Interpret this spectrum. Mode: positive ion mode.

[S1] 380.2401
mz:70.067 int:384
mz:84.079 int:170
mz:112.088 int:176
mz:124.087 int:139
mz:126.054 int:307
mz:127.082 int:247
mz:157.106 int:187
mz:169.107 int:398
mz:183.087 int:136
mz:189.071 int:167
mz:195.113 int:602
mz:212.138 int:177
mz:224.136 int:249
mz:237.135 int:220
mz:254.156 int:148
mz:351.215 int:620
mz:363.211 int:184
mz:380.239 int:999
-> Losses from the precursor: NH3 to 363.211. RT = 5.3 min

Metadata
Organism: Homo sapiens
Mass spectrometer: 6545 Q-TOF LC/MS
Dose: 5 uL injection
Method: reversed-phase LC
Study: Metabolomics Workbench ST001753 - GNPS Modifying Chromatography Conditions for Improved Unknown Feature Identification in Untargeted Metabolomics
